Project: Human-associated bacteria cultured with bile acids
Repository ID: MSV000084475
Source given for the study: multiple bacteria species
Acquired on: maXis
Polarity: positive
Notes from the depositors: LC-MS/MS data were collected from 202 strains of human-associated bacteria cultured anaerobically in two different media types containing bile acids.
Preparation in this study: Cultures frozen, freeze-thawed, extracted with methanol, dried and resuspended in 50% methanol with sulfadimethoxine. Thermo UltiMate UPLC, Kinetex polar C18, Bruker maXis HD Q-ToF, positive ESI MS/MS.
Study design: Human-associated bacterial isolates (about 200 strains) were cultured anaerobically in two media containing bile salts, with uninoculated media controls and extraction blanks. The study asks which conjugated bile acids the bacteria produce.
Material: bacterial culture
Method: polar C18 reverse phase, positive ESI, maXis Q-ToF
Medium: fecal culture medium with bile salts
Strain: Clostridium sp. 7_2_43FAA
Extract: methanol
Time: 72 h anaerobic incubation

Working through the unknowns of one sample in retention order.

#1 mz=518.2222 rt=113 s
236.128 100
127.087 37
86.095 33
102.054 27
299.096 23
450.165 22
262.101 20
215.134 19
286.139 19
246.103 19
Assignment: Small ions: 127.087 C6H11N2O+, 102.054 C4H8NO2+.

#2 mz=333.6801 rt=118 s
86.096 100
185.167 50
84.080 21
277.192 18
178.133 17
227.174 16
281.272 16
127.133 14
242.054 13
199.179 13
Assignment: Small ions: 86.096 C5H12N+, 84.080 C5H10N+. Commonly read as 86.096 (leucine or isoleucine immonium), 84.080 (lysine or pipecolate immonium), though other structures fit.

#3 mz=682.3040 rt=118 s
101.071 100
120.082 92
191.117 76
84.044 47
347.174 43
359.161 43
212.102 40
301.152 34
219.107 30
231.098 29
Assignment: Small ions: 101.071 C4H9N2O+, 84.044 C4H6NO+. Commonly read as 84.044 (glutamate or glutamine fragment), though other structures fit.

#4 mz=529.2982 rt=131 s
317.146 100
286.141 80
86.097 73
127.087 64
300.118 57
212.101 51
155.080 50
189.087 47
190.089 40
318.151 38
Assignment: Ion formula probably C23H41N6O8+.
Candidates for C23H40N6O8 [M+H]+, with the chance of each: CCC(C)C(N)C(=O)NC(C(=O)N1CCCC1C(=O)NC(CC(N)=O)C(=O)NC(CO)C(=O)O)C(C)C, p=0.10 | other, p=0.90
Annotated peaks: 86.097 C5H12N+ | 127.087 C6H11N2O+ | 300.118 C12H18N3O6+

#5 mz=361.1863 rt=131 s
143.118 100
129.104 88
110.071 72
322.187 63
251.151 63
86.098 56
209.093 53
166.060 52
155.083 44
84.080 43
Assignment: Small ions: 143.118 C7H15N2O+, 110.071 C5H8N3+, 84.080 C5H10N+. Commonly read as 110.071 (histidine immonium), 84.080 (lysine or pipecolate immonium), though other structures fit.

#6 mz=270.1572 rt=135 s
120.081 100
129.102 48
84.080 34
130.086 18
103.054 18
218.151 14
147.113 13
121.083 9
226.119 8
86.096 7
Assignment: Small ions: 129.102 C6H13N2O+, 120.081 C8H10N+, 103.054 C8H7+, 86.096 C5H12N+, 84.080 C5H10N+. Commonly read as 120.081 (phenylalanine immonium), 84.080 (lysine or pipecolate immonium), though other structures fit.

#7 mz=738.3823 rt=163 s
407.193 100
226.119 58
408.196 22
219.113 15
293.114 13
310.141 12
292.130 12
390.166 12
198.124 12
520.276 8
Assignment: Ion C37H52N7O9+, likely [M+H]+ of C37H51N7O9; structure open.
Candidates for C37H51N7O9 [M+H]+, with the chance of each: CC(C)CC(NC(=O)C(C)NC(=O)C(N)Cc1ccccc1)C(=O)N1CCCC1C(=O)NC(CCC(N)=O)C(=O)NC(Cc1ccc(O)cc1)C(=O)O, p=0.39 | other, p=0.61
Annotated peaks: 219.113 C12H15N2O2+ | 226.119 C10H16N3O3+ | 407.193 C19H27N4O6+

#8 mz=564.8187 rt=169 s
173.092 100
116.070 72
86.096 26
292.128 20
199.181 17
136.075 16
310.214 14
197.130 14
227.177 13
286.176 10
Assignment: Small ions: 116.070 C5H10NO2+, 86.096 C5H12N+. Commonly read as 86.096 (leucine or isoleucine immonium), though other structures fit.
